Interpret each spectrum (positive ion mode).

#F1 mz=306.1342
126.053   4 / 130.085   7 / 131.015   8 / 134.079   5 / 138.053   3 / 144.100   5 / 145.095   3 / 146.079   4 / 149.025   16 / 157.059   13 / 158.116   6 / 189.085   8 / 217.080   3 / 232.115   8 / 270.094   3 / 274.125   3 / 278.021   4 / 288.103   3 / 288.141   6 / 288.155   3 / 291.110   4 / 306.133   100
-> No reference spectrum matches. No confident formula. Small ions: 158.116 C8H16NO2+, 146.079 C6H12NO3+, 144.100 C7H14NO2+, 134.079 C5H12NO3+, 130.085 C6H12NO2+, 126.053 C6H8NO2+. RT 62 s.

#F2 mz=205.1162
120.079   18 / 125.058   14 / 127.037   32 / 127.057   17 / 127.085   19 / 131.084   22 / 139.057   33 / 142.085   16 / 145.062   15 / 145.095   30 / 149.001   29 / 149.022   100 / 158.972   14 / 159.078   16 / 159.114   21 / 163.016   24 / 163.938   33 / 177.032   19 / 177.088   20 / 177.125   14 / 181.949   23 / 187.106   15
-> The ion is C8H17N2O4+. This ion alone may not settle the call. RT 62 s.

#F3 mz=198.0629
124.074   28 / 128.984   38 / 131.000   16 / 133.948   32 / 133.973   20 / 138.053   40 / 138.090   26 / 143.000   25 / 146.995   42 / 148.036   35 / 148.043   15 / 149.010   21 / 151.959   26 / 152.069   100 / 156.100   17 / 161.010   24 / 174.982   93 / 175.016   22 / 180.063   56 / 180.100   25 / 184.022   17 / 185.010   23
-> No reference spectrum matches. No confident formula. Small ions: 152.069 C8H10NO2+, 138.053 C7H8NO2+, 124.074 C7H10NO+. RT 62 s.

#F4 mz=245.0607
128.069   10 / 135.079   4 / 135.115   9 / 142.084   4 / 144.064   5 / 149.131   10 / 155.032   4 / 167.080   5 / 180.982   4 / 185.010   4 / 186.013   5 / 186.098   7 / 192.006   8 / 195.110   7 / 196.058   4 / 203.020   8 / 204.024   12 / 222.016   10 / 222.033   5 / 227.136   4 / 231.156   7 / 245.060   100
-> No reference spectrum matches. No confident formula. RT 69 s.

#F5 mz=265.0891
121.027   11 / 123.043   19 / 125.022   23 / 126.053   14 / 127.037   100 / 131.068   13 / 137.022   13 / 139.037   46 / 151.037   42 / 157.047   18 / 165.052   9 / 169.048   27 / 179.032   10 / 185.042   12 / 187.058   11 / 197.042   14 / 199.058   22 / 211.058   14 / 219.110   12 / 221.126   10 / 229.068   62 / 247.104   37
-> Likely formula C10H16O8 ([M+H]+, ion C10H17O8+). Confidence 0.73. RT 75 s.
Peak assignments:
  121.027 = C7H5O2+ (loss of C3H12O6)
  123.043 = C7H7O2+ (loss of C3H10O6)
  125.022 = C6H5O3+ (loss of C4H12O5)
  127.037 = C6H7O3+ (loss of C4H10O5)
  131.068 = C6H11O3+ (loss of C4H6O5)
  137.022 = C7H5O3+ (loss of C3H12O5)
  139.037 = C7H7O3+ (loss of C3H10O5)
  151.037 = C8H7O3+ (loss of C2H10O5)
  157.047 = C7H9O4+ (loss of C3H8O4)
  165.052 = C9H9O3+ (loss of CH8O5)
  169.048 = C8H9O4+ (loss of C2H8O4)
  179.032 = C9H7O4+ (loss of CH10O4)
  185.042 = C8H9O5+ (loss of C2H8O3)
  187.058 = C8H11O5+ (loss of C2H6O3)
  197.042 = C9H9O5+ (loss of CH8O3)
  199.058 = C9H11O5+ (loss of CH6O3)
  211.058 = C10H11O5+ (loss of 3 H2O)
  229.068 = C10H13O6+ (loss of 2 H2O)
Chance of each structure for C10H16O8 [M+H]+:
  COC(=O)C1=CC(O)C(O)C(C(O)C(O)CO)O1 10%
  none of these 90%

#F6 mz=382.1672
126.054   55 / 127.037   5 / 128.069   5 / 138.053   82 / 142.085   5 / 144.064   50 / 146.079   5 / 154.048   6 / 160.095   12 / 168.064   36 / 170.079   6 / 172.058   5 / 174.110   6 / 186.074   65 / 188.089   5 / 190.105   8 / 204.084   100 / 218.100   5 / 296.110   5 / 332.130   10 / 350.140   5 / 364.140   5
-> Tentatively alpha-Fucp-(1->3)-GlcpNAcOMe, COC1OC(CO)C(O)C(OC2OC(C)C(O)C(O)C2O)C1NC(C)=O or a related isomer (C15H27NO10, [M+H]+). Class: Organooxygen compounds. Confidence 0.51. RT 84 s.
Peak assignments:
  126.054 = C6H8NO2+
  127.037 = C6H7O3+
  128.069 = C6H10NO2+
  138.053 = C7H8NO2+
  142.085 = C7H12NO2+
  144.064 = C6H10NO3+
  146.079 = C6H12NO3+
  154.048 = C7H8NO3+
  160.095 = C7H14NO3+
  168.064 = C8H10NO3+
  170.079 = C8H12NO3+
  172.058 = C7H10NO4+
  174.110 = C8H16NO3+
  186.074 = C8H12NO4+ (loss of C7H16O6)
  188.089 = C8H14NO4+ (loss of C7H14O6)
  190.105 = C8H16NO4+ (loss of C7H12O6)
  204.084 = C8H14NO5+ (loss of C7H14O5)
  218.100 = C9H16NO5+ (loss of C6H12O5)
  296.110 = C14H18NO6+ (loss of CH10O4)
  332.130 = C14H22NO8+ (loss of CH6O2)
  350.140 = C14H24NO9+ (loss of CH4O)
Chance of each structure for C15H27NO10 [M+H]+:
  alpha-Fucp-(1->3)-GlcpNAcOMe, COC1OC(CO)C(O)C(OC2OC(C)C(O)C(O)C2O)C1NC(C)=O 14%
  COC1OC(CO)C(OC2OC(C)C(O)C(O)C2O)C(O)C1NC(C)=O 4%
  COC1OC(COC2OC(C)C(O)C(O)C2O)C(O)C(O)C1NC(C)=O 3%
  none of these 79%

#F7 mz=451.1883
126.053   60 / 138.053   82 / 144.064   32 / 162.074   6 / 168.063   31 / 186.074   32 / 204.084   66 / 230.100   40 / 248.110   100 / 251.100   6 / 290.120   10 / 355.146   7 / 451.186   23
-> Best ion formula, uncertain: C18H31N2O11+. Confidence 0.69. RT 87 s.
Peak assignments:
  126.053 = C6H8NO2+
  138.053 = C7H8NO2+
  144.064 = C6H10NO3+
  162.074 = C6H12NO4+
  168.063 = C8H10NO3+
  186.074 = C8H12NO4+
  204.084 = C8H14NO5+
  230.100 = C10H16NO5+
  248.110 = C10H18NO6+
  290.120 = C12H20NO7+ (loss of C6H11NO4)
  355.146 = C16H23N2O7+ (loss of C2H8O4)
  451.186 = precursor

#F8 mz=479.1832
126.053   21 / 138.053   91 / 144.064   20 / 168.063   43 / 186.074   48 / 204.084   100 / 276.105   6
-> Likely (NAG)(NAM)-None, CC(=O)NC1C(OC2C(CO)OC(O)C(NC(C)=O)C2OC(C)C(=O)O)OC(CO)C(O)C1O or a close isomer (C19H32N2O13, [M+H-H2O]+). Class: Organooxygen compounds. Confidence 0.82. RT 88 s.
Peak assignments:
  126.053 = C6H8NO2+
  138.053 = C7H8NO2+
  144.064 = C6H10NO3+
  168.063 = C8H10NO3+
  186.074 = C8H12NO4+
  204.084 = C8H14NO5+
  276.105 = C11H18NO7+
Chance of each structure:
  (NAG)(NAM)-None, CC(=O)NC1C(OC2C(CO)OC(O)C(NC(C)=O)C2OC(C)C(=O)O)OC(CO)C(O)C1O as [M+H-H2O]+ 39%
  (NAG)(anNAM)-None, CC(=O)NC1C(OC2C3COC(O3)C(NC(C)=O)C2OC(C)C(=O)O)OC(CO)C(O)C1O as [M+H]+ 7%
  beta-MurNAc-(1->4)-GlcpNAc, CC(=O)NC1C(O)OC(CO)C(OC2OC(CO)C(O)C(OC(C)C(=O)O)C2NC(C)=O)C1O as [M+H-H2O]+ 7%
  CC(=O)NC1C(OC(=O)C(C)OC2C(O)C(CO)OC(O)C2NC(C)=O)OC(CO)C(O)C1O as [M+H-H2O]+ 3%
  none of these 44%

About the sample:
MS platform: Orbitrap Fusion
Preparation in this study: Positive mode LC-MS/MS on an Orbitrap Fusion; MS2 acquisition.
Sample: method: positive mode, MS2, Orbitrap Fusion
Study: DOM Interlab-LCMS 2021 - lab20
Repository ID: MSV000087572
